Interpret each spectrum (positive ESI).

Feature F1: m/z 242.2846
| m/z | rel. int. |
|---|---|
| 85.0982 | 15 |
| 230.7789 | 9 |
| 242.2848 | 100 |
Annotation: Ion formula C16H36N+; adduct and structure open. This scan alone may not settle the call. RT 7.1 min.

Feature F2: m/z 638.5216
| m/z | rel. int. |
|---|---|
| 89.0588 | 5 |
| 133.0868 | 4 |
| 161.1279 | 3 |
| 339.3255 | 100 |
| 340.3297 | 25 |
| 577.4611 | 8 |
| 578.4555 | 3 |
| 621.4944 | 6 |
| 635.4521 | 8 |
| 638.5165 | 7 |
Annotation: Likely formula C34H68O9 ([M+NH4]+, ion C34H72NO9+). This scan alone may not settle the call. RT 7.1 min.
Annotated peaks: m/z 638.5165 precursor; m/z 621.4944 C34H69O9+; m/z 339.3255 C22H43O2+
Structure candidates for C34H68O9 [M+NH4]+, most likely first: CCCCCCCCCCCCCCCCCCCC(=O)OCCOCCOCCOCCOCCOCCOCCO (in silico) 0.14; not listed 0.86

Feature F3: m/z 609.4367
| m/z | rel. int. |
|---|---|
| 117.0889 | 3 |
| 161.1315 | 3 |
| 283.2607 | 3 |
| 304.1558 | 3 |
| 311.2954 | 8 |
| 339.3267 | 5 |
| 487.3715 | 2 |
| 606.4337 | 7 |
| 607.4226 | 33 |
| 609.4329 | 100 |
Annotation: Fragments with one fitting formula: 161.1315 C12H17+. No formula scored well. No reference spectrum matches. RT 7.2 min.

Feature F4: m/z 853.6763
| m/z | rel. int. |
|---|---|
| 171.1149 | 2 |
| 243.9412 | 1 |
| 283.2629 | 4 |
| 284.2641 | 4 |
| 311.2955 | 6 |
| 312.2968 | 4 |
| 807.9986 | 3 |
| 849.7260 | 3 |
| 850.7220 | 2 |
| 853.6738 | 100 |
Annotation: Ion formula probably C48H94NaO10+. This ion alone may not settle the call. RT 7.2 min.

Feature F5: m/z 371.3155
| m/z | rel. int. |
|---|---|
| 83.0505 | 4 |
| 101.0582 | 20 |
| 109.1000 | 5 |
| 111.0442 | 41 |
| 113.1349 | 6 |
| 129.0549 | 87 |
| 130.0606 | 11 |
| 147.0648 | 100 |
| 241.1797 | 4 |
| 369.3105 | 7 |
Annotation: [M+H]+ of C22H42O4, probably Di(2-ethylhexyl) adipate, CCCCC(CC)COC(=O)CCCCC(=O)OCC(CC)CCCC. Likely class: Fatty Acyls. RT 7.2 min.
Annotated peaks: m/z 241.1797 C14H25O3+ (*C(=O)CCCCC(=O)OCC(CC)CCCC); m/z 147.0648 C6H11O4+; m/z 129.0549 C6H9O3+; m/z 111.0442 C6H7O2+; m/z 109.1000 C8H13+
Structure candidates for C22H42O4 [M+H]+, most likely first: Di(2-ethylhexyl) adipate, CCCCC(CC)COC(=O)CCCCC(=O)OCC(CC)CCCC 0.83; not listed 0.17

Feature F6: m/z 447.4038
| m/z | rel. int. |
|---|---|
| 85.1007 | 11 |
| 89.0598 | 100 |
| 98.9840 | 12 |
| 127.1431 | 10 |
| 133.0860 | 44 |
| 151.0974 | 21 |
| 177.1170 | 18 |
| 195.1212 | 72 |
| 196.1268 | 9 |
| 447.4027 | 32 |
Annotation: [M+H]+ of C26H54O5; a weak lead is 2-[2-[2-(2-octadecoxyethoxy)ethoxy]ethoxy]ethanol, CCCCCCCCCCCCCCCCCCOCCOCCOCCOCCO or something close to it. RT 7.2 min.
Annotated peaks: m/z 447.4027 precursor; m/z 195.1212 C8H19O5+; m/z 85.1007 C6H13+
Structure candidates for C26H54O5 [M+H]+, most likely first: 2-[2-[2-(2-octadecoxyethoxy)ethoxy]ethoxy]ethanol, CCCCCCCCCCCCCCCCCCOCCOCCOCCOCCO 0.46; not listed 0.54

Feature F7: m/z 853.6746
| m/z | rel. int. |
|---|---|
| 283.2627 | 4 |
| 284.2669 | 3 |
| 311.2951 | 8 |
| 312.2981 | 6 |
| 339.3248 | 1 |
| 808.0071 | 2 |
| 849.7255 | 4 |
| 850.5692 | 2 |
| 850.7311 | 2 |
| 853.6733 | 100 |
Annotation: Ion formula C48H94NaO10+; adduct and structure open. This ion alone may not settle the call. RT 7.3 min.

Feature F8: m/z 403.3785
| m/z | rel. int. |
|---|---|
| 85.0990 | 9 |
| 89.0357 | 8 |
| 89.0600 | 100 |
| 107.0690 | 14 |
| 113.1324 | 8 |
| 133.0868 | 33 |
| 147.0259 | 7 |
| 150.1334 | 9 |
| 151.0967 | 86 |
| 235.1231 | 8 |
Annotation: Likely formula C24H50O4 ([M+H]+, ion C24H51O4+). This scan alone may not settle the call. RT 7.3 min.
Annotated peaks: m/z 151.0967 C6H15O4+; m/z 113.1324 C8H17+; m/z 107.0690 C4H11O3+
Structure candidates for C24H50O4 [M+H]+, most likely first: 2-[2-(2-octadecoxyethoxy)ethoxy]ethanol, CCCCCCCCCCCCCCCCCCOCCOCCOCCO 0.31; not listed 0.69

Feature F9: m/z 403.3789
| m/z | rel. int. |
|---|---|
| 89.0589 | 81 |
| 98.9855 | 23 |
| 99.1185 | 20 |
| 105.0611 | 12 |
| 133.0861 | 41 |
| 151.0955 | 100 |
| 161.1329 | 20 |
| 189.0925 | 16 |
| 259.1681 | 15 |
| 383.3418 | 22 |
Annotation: [M+H]+ of C24H50O4; a weak lead is 2-[2-(2-octadecoxyethoxy)ethoxy]ethanol, CCCCCCCCCCCCCCCCCCOCCOCCOCCO or something close to it. Likely class: Organooxygen compounds. RT 7.4 min.
Annotated peaks: m/z 161.1329 C12H17+; m/z 151.0955 C6H15O4+
Structure candidates for C24H50O4 [M+H]+, most likely first: 2-[2-(2-octadecoxyethoxy)ethoxy]ethanol, CCCCCCCCCCCCCCCCCCOCCOCCOCCO 0.66; not listed 0.34

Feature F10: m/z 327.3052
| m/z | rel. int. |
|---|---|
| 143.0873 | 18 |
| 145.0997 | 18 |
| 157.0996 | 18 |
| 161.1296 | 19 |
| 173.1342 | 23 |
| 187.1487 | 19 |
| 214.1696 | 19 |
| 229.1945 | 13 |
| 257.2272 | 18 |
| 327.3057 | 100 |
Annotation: Ion formula probably C24H39+. This scan alone may not settle the call. RT 7.4 min.

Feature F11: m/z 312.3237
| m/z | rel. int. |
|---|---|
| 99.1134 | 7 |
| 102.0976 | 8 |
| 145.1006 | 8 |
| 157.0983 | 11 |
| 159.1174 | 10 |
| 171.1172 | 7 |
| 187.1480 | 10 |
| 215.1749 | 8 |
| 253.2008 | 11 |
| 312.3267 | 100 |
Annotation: Ion formula probably C20H42NO+. This scan alone may not settle the call. RT 7.4 min.

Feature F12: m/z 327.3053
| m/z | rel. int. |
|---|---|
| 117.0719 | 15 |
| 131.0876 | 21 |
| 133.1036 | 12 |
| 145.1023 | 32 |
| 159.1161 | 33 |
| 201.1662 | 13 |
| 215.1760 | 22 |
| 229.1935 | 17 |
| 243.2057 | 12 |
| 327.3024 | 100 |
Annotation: Ion formula probably C24H39+. RT 7.4 min.

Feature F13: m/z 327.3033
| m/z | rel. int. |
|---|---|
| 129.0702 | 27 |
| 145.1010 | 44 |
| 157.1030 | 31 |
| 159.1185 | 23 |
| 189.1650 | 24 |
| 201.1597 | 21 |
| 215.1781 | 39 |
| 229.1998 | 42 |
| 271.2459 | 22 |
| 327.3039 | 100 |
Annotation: Ion formula probably C24H39+. This scan alone may not settle the call. Some main peaks are unassigned, so the spectrum may be mixed. RT 7.4 min.

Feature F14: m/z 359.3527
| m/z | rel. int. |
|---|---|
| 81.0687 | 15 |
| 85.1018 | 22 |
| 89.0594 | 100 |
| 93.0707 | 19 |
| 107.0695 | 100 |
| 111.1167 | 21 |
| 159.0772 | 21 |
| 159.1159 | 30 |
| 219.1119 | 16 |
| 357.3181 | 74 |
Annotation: Ion formula probably C22H47O3+. This scan alone may not settle the call. RT 7.5 min.

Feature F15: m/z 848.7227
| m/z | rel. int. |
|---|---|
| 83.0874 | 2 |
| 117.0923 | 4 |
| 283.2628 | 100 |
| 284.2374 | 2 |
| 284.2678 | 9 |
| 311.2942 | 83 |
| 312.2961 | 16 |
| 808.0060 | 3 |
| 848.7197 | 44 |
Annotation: [M+NH4]+ of C48H94O10; a weak lead is CCCCCCCCCCCCCCCCCC(=O)OCCOCCOCCOCCOCCOCCOCCOC(=O)CCCCCCCCCCCCCCC or something close to it. Likely class: Glycerolipids. This scan alone may not settle the call. RT 7.5 min.
Annotated peaks: m/z 848.7197 precursor; m/z 311.2942 C20H39O2+; m/z 283.2628 C18H35O2+
Structure candidates for C48H94O10 [M+NH4]+, most likely first: CCCCCCCCCCCCCCCCCC(=O)OCCOCCOCCOCCOCCOCCOCCOC(=O)CCCCCCCCCCCCCCC 0.70; not listed 0.30

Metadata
Species: Homo sapiens
Acquired on: maXis
Extract: 90% ethanol
Material: feces (swab extract)
Method: RP C18 LC-MS/MS positive, maXis qTOF
Project: AMG 500 antibiotics 09222016
Repository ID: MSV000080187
